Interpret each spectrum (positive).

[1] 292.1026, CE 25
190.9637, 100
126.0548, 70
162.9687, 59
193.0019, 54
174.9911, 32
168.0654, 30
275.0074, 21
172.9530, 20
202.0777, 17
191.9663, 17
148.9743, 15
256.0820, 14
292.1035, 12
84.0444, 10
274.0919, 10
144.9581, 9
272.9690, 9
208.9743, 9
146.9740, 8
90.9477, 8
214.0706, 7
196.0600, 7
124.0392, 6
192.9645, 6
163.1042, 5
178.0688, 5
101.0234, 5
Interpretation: Ion C11H18NO8+, likely [M+H]+ of C11H17NO8; structure open. Some main peaks are unassigned, so the spectrum may be mixed. tR 243 s.

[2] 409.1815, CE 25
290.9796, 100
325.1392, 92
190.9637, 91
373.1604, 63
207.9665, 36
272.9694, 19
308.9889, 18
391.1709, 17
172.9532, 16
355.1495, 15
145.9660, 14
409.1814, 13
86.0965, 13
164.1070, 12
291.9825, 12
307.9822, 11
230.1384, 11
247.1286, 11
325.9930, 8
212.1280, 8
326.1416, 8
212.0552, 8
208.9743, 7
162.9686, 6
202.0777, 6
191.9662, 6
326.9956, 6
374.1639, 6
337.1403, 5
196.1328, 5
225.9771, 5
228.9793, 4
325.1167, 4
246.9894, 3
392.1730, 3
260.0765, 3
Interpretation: Ion C16H29N2O10+, likely [M+H]+ of C16H28N2O10; structure open. Some main peaks are unassigned, so the spectrum may be mixed. The spectrum may be mixed. tR 245 s.

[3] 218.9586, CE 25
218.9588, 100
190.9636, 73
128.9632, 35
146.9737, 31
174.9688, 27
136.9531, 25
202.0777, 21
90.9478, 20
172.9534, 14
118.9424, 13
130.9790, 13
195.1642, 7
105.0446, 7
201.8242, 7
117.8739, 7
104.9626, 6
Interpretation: Reads as inorganic or metal-containing ion. tR 245 s.

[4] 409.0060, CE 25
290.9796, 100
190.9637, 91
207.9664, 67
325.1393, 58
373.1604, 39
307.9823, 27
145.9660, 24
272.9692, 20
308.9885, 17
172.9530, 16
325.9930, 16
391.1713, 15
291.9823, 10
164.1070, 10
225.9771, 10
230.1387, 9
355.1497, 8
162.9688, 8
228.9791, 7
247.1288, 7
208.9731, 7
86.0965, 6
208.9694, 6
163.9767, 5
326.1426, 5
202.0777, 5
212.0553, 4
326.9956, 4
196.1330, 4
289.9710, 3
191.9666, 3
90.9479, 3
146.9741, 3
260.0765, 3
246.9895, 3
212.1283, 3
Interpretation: Low-mass fragments fit 164.1070 C10H14NO+, 86.0965 C5H12N+. Formula: undetermined. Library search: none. tR 246 s.

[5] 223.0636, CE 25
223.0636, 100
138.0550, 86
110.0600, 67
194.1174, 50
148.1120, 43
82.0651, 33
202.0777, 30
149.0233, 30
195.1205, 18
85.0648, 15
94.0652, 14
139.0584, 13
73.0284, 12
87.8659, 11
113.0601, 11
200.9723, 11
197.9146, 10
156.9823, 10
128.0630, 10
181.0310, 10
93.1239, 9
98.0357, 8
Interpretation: Low-mass fragments fit 113.0601 C6H9O2+, 110.0600 C6H8NO+, 94.0652 C6H8N+, 85.0648 C5H9O+, 82.0651 C5H8N+, 73.0284 C3H5O2+. Formula: undetermined. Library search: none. tR 248 s.

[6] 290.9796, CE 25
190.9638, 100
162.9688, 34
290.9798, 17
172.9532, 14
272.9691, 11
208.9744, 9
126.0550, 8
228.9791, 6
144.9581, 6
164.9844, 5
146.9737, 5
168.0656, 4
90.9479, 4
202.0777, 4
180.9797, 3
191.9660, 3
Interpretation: Reads as inorganic or metal-containing ion. tR 247 s.

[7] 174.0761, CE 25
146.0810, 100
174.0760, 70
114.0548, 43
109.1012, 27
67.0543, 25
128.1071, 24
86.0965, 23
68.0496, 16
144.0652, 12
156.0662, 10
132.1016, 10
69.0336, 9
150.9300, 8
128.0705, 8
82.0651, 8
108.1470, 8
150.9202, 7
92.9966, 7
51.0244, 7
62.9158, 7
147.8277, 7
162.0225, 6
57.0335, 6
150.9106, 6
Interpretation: Best ion formula, uncertain: C7H12NO4+. tR 246 s.
Annotated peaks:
57.0335 = C3H5O+ (C4H7NO3 lost)
67.0543 = C5H7+ (C2H5NO4 lost)
68.0496 = C4H6N+ (C3H6O4 lost)
69.0336 = C4H5O+ (C3H7NO3 lost)
82.0651 = C5H8N+ (C2H4O4 lost)
86.0965 = C5H12N+ (C2O4 lost)
114.0548 = C5H8NO2+ (C2H4O2 lost)
128.0705 = C6H10NO2+ (CH2O2 lost)
144.0652 = C6H10NO3+ (CH2O lost)
146.0810 = C6H12NO3+ (CO lost)
156.0662 = C7H10NO3+ (H2O lost)
174.0760 = C7H12NO4+ (precursor)

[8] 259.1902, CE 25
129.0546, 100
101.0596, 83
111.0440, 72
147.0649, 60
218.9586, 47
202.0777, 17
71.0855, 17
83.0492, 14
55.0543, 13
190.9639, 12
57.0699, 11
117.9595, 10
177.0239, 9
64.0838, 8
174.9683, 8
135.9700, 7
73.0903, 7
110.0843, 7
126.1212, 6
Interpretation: Likely Mono(2-ethylhexyl) adipate, CCCCC(CC)COC(=O)CCCCC(=O)O or a close isomer (C14H26O4, [M+H]+). Likely class: Fatty Acyls. tR 247 s.
Annotated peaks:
55.0543 = C4H7+
57.0699 = C4H9+
71.0855 = C5H11+ (C9H16O4 lost)
83.0492 = C5H7O+ (C9H20O3 lost)
101.0596 = C5H9O2+ (C9H18O2 lost)
111.0440 = C6H7O2+ (C8H20O2 lost)
129.0546 = C6H9O3+ (C8H18O lost)
147.0649 = C6H11O4+ (C8H16 lost)
Chance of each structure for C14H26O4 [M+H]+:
0.20 Mono(2-ethylhexyl) adipate, CCCCC(CC)COC(=O)CCCCC(=O)O
0.04 Diisobutyl adipate, CC(C)COC(=O)CCCCC(=O)OCC(C)C
0.76 none of these

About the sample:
Source: Homo sapiens
Mass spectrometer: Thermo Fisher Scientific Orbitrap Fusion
This injection: extract: methanol; clinical group: maternal vitamin D deficient (25-D <20 ng/mL); material: infant stool; vitamin d status: Low; sample source: Infant Stool MS Ionization
Title: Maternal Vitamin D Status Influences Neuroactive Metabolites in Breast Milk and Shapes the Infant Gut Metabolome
